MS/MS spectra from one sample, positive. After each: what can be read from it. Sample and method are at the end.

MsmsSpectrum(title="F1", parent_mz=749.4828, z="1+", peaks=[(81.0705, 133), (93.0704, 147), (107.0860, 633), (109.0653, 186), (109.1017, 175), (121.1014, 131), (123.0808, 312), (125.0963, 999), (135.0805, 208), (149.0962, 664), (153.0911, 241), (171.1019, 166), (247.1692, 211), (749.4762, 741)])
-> Tentative formulas, best first: C42H69O11+, score 0.82. The first would be C42H68O11 as [M+H]+. Under C42H69O11+: fragment formulas: 247.1692 C16H23O2+, 171.1019 C9H15O3+, 153.0911 C9H13O2+, 149.0962 C10H13O+, 135.0805 C9H11O+, 125.0963 C8H13O+, 123.0808 C8H11O+, 121.1014 C9H13+, 109.1017 C8H13+, 109.0653 C7H9O+, 107.0860 C8H11+, 93.0704 C7H9+, 81.0705 C6H9+. Retention time: 13.0 min.

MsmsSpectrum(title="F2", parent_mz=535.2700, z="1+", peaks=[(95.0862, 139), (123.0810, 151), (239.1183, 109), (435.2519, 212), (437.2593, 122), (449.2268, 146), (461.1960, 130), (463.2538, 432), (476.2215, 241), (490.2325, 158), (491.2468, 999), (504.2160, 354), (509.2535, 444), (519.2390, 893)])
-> Fragments with one fitting formula: 123.0810 C8H11O+, 95.0862 C7H11+. Retention time: 13.0 min.

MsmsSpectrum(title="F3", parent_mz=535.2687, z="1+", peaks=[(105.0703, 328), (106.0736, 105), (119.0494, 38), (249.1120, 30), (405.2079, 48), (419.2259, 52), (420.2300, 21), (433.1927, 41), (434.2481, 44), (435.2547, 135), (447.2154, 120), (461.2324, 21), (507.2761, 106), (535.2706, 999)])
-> Mass differences fit CO to 507.2761. Fragments with one fitting formula: 105.0703 C8H9+. Retention time: 13.1 min.

MsmsSpectrum(title="F4", parent_mz=613.4100, z="1+", peaks=[(81.0705, 142, "C6H9+"), (93.0705, 151, "C7H9+"), (95.0860, 330, "C7H11+"), (97.0653, 282, "C6H9O+"), (105.0703, 122, "C8H9+"), (107.0859, 179, "C8H11+"), (109.1016, 308, "C8H13+"), (113.0964, 577, "C7H13O+"), (119.0858, 137, "C9H11+"), (121.1014, 99, "C9H13+"), (133.1015, 111, "C10H13+"), (137.0962, 97, "C9H13O+"), (145.1015, 99, "C11H13+"), (155.1067, 999, "C9H15O2+")])
-> Tentative composition C37H57O7+. Retention time: 13.2 min.

MsmsSpectrum(title="F5", parent_mz=503.3365, z="1+", peaks=[(81.0705, 72, "C6H9+"), (83.0498, 95, "C5H7O+"), (95.0862, 72, "C7H11+"), (107.0859, 422, "C8H11+"), (109.0651, 78, "C7H9O+"), (109.1018, 70, "C8H13+"), (121.1017, 65, "C9H13+"), (123.0807, 143, "C8H11O+"), (125.0963, 999, "C8H13O+"), (149.0962, 596, "C10H13O+"), (209.1535, 69, "C13H21O2+"), (247.1695, 181, "C16H23O2+"), (319.2264, 92), (443.3158, 75, "C28H43O4+ loss of C2H4O2")])
-> Tentative composition C30H47O6+. The call may need more than this one scan. Retention time: 13.2 min.

MsmsSpectrum(title="F6", parent_mz=749.4824, z="1+", peaks=[(95.0861, 148, "C7H11+"), (107.0859, 593, "C8H11+"), (108.0892, 161), (109.0652, 174, "C7H9O+"), (109.1016, 146, "C8H13+"), (123.0807, 303, "C8H11O+"), (125.0963, 999, "C8H13O+"), (126.0997, 230), (135.0806, 183, "C9H11O+"), (149.0962, 709, "C10H13O+"), (150.0995, 195), (153.0911, 320, "C9H13O2+"), (171.1019, 165, "C9H15O3+"), (640.4300, 146)])
-> Composition C42H69O11+; not identified further. A better scan would help confirm this. Retention time: 13.2 min.

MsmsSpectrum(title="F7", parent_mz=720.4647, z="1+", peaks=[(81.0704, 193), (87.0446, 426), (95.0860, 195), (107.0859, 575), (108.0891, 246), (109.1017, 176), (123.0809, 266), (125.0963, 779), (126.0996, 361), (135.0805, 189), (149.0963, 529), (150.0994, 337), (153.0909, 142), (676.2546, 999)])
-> Fragments with one fitting formula: 149.0963 C10H13O+, 135.0805 C9H11O+, 125.0963 C8H13O+, 123.0809 C8H11O+, 109.1017 C8H13+, 107.0859 C8H11+, 95.0860 C7H11+, 87.0446 C4H7O2+, 81.0704 C6H9+. Retention time: 13.2 min.

MsmsSpectrum(title="F8", parent_mz=657.4371, z="1+", peaks=[(93.0704, 153, "C7H9+"), (95.0861, 201, "C7H11+"), (107.0859, 642, "C8H11+"), (109.0652, 149, "C7H9O+"), (109.1016, 398, "C8H13+"), (121.1014, 164, "C9H13+"), (123.0807, 441, "C8H11O+"), (125.0963, 491, "C8H13O+"), (126.0997, 145), (135.0806, 208, "C9H11O+"), (149.0962, 999, "C10H13O+"), (150.0996, 332), (153.0911, 304, "C9H13O2+"), (640.4288, 221)])
-> [M+H]+ of C39H60O8; a weak lead is C=CC=CCCC1OC2CCC3(C)OC4C(O)CC5(C)OC(CCC=C(C)C(C)=CC=O)C(C)CC5OC4CC3OC2CCC1(C)O or something close to it. Retention time: 13.2 min.
Ranked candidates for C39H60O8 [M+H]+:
  0.15 C=CC=CCCC1OC2CCC3(C)OC4C(O)CC5(C)OC(CCC=C(C)C(C)=CC=O)C(C)CC5OC4CC3OC2CCC1(C)O
  0.10 C=CC=CCCC1CC(C)(O)CC2OC3CC4OC5CC(C)C(CCC=C(C)C(C)=CC=O)OC5(C)CC(O)C4OC3(C)CCC2O1
  0.75 something else

MsmsSpectrum(title="F9", parent_mz=613.4105, z="1+", peaks=[(81.0706, 396, "C6H9+"), (93.0704, 386, "C7H9+"), (95.0861, 590, "C7H11+"), (97.0653, 374, "C6H9O+"), (105.0702, 185, "C8H9+"), (107.0860, 345, "C8H11+"), (109.1016, 600, "C8H13+"), (113.0964, 673, "C7H13O+"), (119.0856, 256, "C9H11+"), (121.1015, 290, "C9H13+"), (133.1012, 227, "C10H13+"), (137.0962, 201, "C9H13O+"), (145.1014, 211, "C11H13+"), (155.1067, 999, "C9H15O2+")])
-> Tentative composition C37H57O7+. Retention time: 13.2 min.

MsmsSpectrum(title="F10", parent_mz=657.4362, z="1+", peaks=[(81.0705, 149, "C6H9+"), (95.0860, 168, "C7H11+"), (107.0859, 664, "C8H11+"), (108.0892, 162), (109.0651, 202, "C7H9O+"), (109.1015, 377, "C8H13+"), (121.1015, 158, "C9H13+"), (123.0807, 420, "C8H11O+"), (125.0963, 527, "C8H13O+"), (135.0807, 199, "C9H11O+"), (149.0961, 999, "C10H13O+"), (150.0995, 355), (153.0910, 361, "C9H13O2+"), (640.4285, 222)])
-> [M+H]+ of C39H60O8; a weak lead is C=CC=CCCC1OC2CCC3(C)OC4C(O)CC5(C)OC(CCC=C(C)C(C)=CC=O)C(C)CC5OC4CC3OC2CCC1(C)O or something close to it. Retention time: 13.2 min.
Ranked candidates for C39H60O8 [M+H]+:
  0.15 C=CC=CCCC1OC2CCC3(C)OC4C(O)CC5(C)OC(CCC=C(C)C(C)=CC=O)C(C)CC5OC4CC3OC2CCC1(C)O
  0.10 C=CC=CCCC1CC(C)(O)CC2OC3CC4OC5CC(C)C(CCC=C(C)C(C)=CC=O)OC5(C)CC(O)C4OC3(C)CCC2O1
  0.75 something else

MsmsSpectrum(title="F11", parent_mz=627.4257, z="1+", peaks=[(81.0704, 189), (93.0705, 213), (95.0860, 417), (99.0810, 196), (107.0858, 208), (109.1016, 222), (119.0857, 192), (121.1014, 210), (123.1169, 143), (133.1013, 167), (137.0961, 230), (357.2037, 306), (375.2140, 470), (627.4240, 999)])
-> Fragments with one fitting formula: 137.0961 C9H13O+, 133.1013 C10H13+, 123.1169 C9H15+, 121.1014 C9H13+, 119.0857 C9H11+, 109.1016 C8H13+, 107.0858 C8H11+, 99.0810 C6H11O+, 95.0860 C7H11+, 93.0705 C7H9+, 81.0704 C6H9+. Retention time: 13.3 min.

MsmsSpectrum(title="F12", parent_mz=657.4355, z="1+", peaks=[(81.0707, 237, "C6H9+"), (95.0860, 254, "C7H11+"), (107.0859, 664, "C8H11+"), (108.0892, 235), (109.1014, 499, "C8H13+"), (110.1050, 208), (123.0805, 518, "C8H11O+"), (125.0962, 590, "C8H13O+"), (126.0998, 219), (135.0807, 222, "C9H11O+"), (149.0962, 999, "C10H13O+"), (150.0996, 578), (153.0909, 338, "C9H13O2+"), (641.4317, 322)])
-> [M+H]+ of C39H60O8; a weak lead is C=CC=CCCC1OC2CCC3(C)OC4C(O)CC5(C)OC(CCC=C(C)C(C)=CC=O)C(C)CC5OC4CC3OC2CCC1(C)O or something close to it. Retention time: 13.3 min.
Ranked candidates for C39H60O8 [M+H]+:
  0.15 C=CC=CCCC1OC2CCC3(C)OC4C(O)CC5(C)OC(CCC=C(C)C(C)=CC=O)C(C)CC5OC4CC3OC2CCC1(C)O
  0.10 C=CC=CCCC1CC(C)(O)CC2OC3CC4OC5CC(C)C(CCC=C(C)C(C)=CC=O)OC5(C)CC(O)C4OC3(C)CCC2O1
  0.75 something else

MsmsSpectrum(title="F13", parent_mz=657.4360, z="1+", peaks=[(93.0703, 181, "C7H9+"), (95.0861, 214, "C7H11+"), (107.0860, 798, "C8H11+"), (108.0891, 265), (109.1014, 501, "C8H13+"), (121.1016, 220, "C9H13+"), (123.0806, 608, "C8H11O+"), (125.0962, 560, "C8H13O+"), (126.0996, 196), (135.0806, 316, "C9H11O+"), (149.0962, 999, "C10H13O+"), (150.0995, 553), (153.0912, 395, "C9H13O2+"), (641.4311, 302)])
-> [M+H]+ of C39H60O8; a weak lead is C=CC=CCCC1OC2CCC3(C)OC4C(O)CC5(C)OC(CCC=C(C)C(C)=CC=O)C(C)CC5OC4CC3OC2CCC1(C)O or something close to it. Retention time: 13.3 min.
Ranked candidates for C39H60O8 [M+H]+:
  0.15 C=CC=CCCC1OC2CCC3(C)OC4C(O)CC5(C)OC(CCC=C(C)C(C)=CC=O)C(C)CC5OC4CC3OC2CCC1(C)O
  0.10 C=CC=CCCC1CC(C)(O)CC2OC3CC4OC5CC(C)C(CCC=C(C)C(C)=CC=O)OC5(C)CC(O)C4OC3(C)CCC2O1
  0.75 something else

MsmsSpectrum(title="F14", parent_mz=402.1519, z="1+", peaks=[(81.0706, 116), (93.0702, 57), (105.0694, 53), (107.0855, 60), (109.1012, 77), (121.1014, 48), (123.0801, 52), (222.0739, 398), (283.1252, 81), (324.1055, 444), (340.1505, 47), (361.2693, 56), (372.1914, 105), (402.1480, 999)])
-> Mass differences fit C6H6 to 324.1055. Fragments with one fitting formula: 121.1014 C9H13+, 109.1012 C8H13+, 107.0855 C8H11+, 93.0702 C7H9+. Retention time: 13.3 min.

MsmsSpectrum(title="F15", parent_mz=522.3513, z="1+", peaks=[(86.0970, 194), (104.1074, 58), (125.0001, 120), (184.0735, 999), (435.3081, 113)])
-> Fragments with one fitting formula: 104.1074 C5H14NO+, 86.0970 C5H12N+. Tentative formulas, best first: C26H49N3NaO6+, score 0.17. Retention time: 13.3 min.

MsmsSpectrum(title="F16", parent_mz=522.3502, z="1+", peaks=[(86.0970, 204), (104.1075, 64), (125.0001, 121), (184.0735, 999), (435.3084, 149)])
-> Fragments with one fitting formula: 104.1075 C5H14NO+, 86.0970 C5H12N+. Retention time: 13.3 min.

MsmsSpectrum(title="F17", parent_mz=749.4822, z="1+", peaks=[(95.0860, 177, "C7H11+"), (107.0860, 683, "C8H11+"), (108.0895, 167), (109.0650, 204, "C7H9O+"), (109.1015, 175, "C8H13+"), (123.0807, 304, "C8H11O+"), (125.0963, 999, "C8H13O+"), (126.0997, 374), (133.1016, 158, "C10H13+"), (135.0806, 203, "C9H11O+"), (149.0961, 705, "C10H13O+"), (150.0997, 348), (153.0910, 324, "C9H13O2+"), (641.4326, 165)])
-> Composition C42H69O11+; not identified further. A better scan would help confirm this. Retention time: 13.3 min.

MsmsSpectrum(title="F18", parent_mz=657.4359, z="1+", peaks=[(93.0704, 157, "C7H9+"), (95.0861, 203, "C7H11+"), (107.0859, 628, "C8H11+"), (108.0893, 149), (109.0651, 190, "C7H9O+"), (109.1016, 395, "C8H13+"), (121.1015, 180, "C9H13+"), (123.0807, 421, "C8H11O+"), (125.0963, 546, "C8H13O+"), (135.0805, 232, "C9H11O+"), (149.0962, 999, "C10H13O+"), (150.0996, 328), (153.0911, 389, "C9H13O2+"), (640.4291, 232)])
-> [M+H]+ of C39H60O8; a weak lead is C=CC=CCCC1OC2CCC3(C)OC4C(O)CC5(C)OC(CCC=C(C)C(C)=CC=O)C(C)CC5OC4CC3OC2CCC1(C)O or something close to it. Retention time: 13.3 min.
Ranked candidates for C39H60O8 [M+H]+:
  0.15 C=CC=CCCC1OC2CCC3(C)OC4C(O)CC5(C)OC(CCC=C(C)C(C)=CC=O)C(C)CC5OC4CC3OC2CCC1(C)O
  0.10 C=CC=CCCC1CC(C)(O)CC2OC3CC4OC5CC(C)C(CCC=C(C)C(C)=CC=O)OC5(C)CC(O)C4OC3(C)CCC2O1
  0.75 something else

MsmsSpectrum(title="F19", parent_mz=402.1513, z="1+", peaks=[(81.0705, 143, "C6H9+"), (93.0705, 80, "C7H9+"), (95.0860, 114, "C7H11+"), (105.0702, 43, "C8H9+"), (107.0858, 70, "C8H11+"), (109.1016, 90, "C8H13+"), (121.1014, 55, "C9H13+"), (123.1175, 43, "C9H15+"), (135.1171, 49, "C10H15+"), (222.0736, 263, "C9H13NNaO4+"), (238.1050, 48, "C10H17NNaO4+"), (324.1060, 176, "C13H19NNaO7+ loss of C6H6"), (361.2701, 99), (402.1513, 999, "C19H25NNaO7+ (precursor)")])
-> Tentative composition C19H25NNaO7+. This ion alone may not settle the call. Retention time: 13.5 min.

MsmsSpectrum(title="F20", parent_mz=654.3309, z="1+", peaks=[(83.0498, 233, "C5H7O+"), (147.1169, 176, "C11H15+"), (148.1203, 100), (337.0235, 207, "C11H15O8P2+"), (338.0272, 205, "C18H12O3P2+•"), (339.0288, 185), (394.0904, 115), (395.0914, 96), (471.1224, 85), (526.1835, 147), (527.1866, 309), (582.2465, 175), (583.2493, 763), (639.3117, 999, "C32H51NO8P2+•")])
-> Tentative composition C33H54NO8P2+. A better scan would help confirm this. Retention time: 13.5 min.

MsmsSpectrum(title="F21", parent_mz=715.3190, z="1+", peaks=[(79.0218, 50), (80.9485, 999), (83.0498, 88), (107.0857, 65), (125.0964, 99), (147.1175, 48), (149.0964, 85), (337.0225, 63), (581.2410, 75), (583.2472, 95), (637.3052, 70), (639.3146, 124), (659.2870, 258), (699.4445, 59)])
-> Fragments with one fitting formula: 149.0964 C10H13O+, 125.0964 C8H13O+, 107.0857 C8H11+, 83.0498 C5H7O+. Retention time: 13.6 min.

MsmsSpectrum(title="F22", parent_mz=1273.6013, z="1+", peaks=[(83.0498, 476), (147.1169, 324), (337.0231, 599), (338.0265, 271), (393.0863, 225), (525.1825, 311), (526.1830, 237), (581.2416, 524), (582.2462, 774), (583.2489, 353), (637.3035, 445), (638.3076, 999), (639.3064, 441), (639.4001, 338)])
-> Fragments with one fitting formula: 147.1169 C11H15+, 83.0498 C5H7O+. Retention time: 13.6 min.

MsmsSpectrum(title="F23", parent_mz=627.4252, z="1+", peaks=[(81.0705, 578, "C6H9+"), (93.0707, 419, "C7H9+"), (95.0860, 763, "C7H11+"), (97.0653, 427, "C6H9O+"), (99.0814, 332, "C6H11O+"), (105.0704, 479, "C8H9+"), (107.0859, 496, "C8H11+"), (109.1016, 588, "C8H13+"), (113.0963, 638, "C7H13O+"), (119.0856, 472, "C9H11+"), (121.1014, 504, "C9H13+"), (123.1174, 331, "C9H15+"), (137.0968, 356, "C9H13O+"), (155.1068, 999, "C9H15O2+")])
-> Tentative composition C38H59O7+. Retention time: 13.6 min.

MsmsSpectrum(title="F24", parent_mz=615.4012, z="1+", peaks=[(81.0706, 269, "C6H9+"), (83.0862, 174, "C6H11+"), (89.0604, 243), (93.0705, 229, "C7H9+"), (95.0860, 337, "C7H11+"), (97.0653, 381, "C6H9O+"), (105.0703, 235, "C8H9+"), (107.0860, 337, "C8H11+"), (109.1017, 472, "C8H13+"), (113.0965, 712, "C7H13O+"), (119.0859, 231, "C9H11+"), (121.1017, 186, "C9H13+"), (145.1011, 209, "C11H13+"), (155.1068, 999, "C9H15O2+")])
-> Tentative composition C40H55O5+. Retention time: 13.7 min.

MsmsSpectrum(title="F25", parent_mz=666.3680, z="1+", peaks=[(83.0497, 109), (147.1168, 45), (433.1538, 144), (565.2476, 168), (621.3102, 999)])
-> Mass differences fit C2H7N to 621.3102. Fragments with one fitting formula: 83.0497 C5H7O+. Retention time: 13.8 min.

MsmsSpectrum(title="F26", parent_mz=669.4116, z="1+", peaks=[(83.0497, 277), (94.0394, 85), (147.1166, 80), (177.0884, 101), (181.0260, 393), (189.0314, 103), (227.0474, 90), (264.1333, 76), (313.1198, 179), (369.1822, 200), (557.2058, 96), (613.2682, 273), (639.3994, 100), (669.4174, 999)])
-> Fragments with one fitting formula: 83.0497 C5H7O+. Retention time: 13.9 min.

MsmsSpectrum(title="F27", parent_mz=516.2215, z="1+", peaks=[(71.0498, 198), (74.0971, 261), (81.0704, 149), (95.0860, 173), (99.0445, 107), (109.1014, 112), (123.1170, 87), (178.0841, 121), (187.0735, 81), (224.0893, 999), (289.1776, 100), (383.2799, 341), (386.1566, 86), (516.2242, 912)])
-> Fragments with one fitting formula: 123.1170 C9H15+, 109.1014 C8H13+, 99.0445 C5H7O2+, 95.0860 C7H11+, 81.0704 C6H9+, 71.0498 C4H7O+. Retention time: 13.9 min.

MsmsSpectrum(title="F28", parent_mz=803.4910, z="1+", peaks=[(81.0707, 47, "C6H9+"), (87.0449, 138, "C4H7O2+"), (89.0602, 999), (133.0861, 660), (177.1124, 330), (198.8263, 51), (237.1098, 261, "C11H18NaO4+"), (238.1140, 108), (558.3490, 134), (591.3628, 80), (710.4670, 61), (760.5042, 480), (772.4637, 71), (786.4827, 310)])
-> Likely formula C43H72O12 ([M+Na]+, ion C43H72NaO12+). This ion alone may not settle the call. Retention time: 14.0 min.

MsmsSpectrum(title="F29", parent_mz=380.1699, z="1+", peaks=[(81.0705, 605, "C6H9+"), (83.0861, 353, "C6H11+"), (88.0398, 521, "C3H6NO2+"), (93.0703, 502, "C7H9+"), (95.0860, 978, "C7H11+"), (97.1016, 338, "C7H13+"), (107.0858, 397, "C8H11+"), (109.1016, 999, "C8H13+"), (123.1171, 353, "C9H15+"), (138.0189, 474, "C6H4NO3+"), (189.0159, 526), (202.1074, 358, "C9H16NO4+"), (285.1094, 389), (335.2049, 380)])
-> Tentative composition C19H26NO7+. Retention time: 14.0 min.

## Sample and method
The study covers: Fungi, Bacteria, Eukaryota
Preparation in this study: Sediment extracts analysed by UHPLC coupled to Q Exactive Orbitrap mass spectrometer.
Method: UHPLC Q Exactive Orbitrap
Material: ocean sediment
Dataset: Ocean Sediments
Keywords: Ocean sediments, marine metabolites
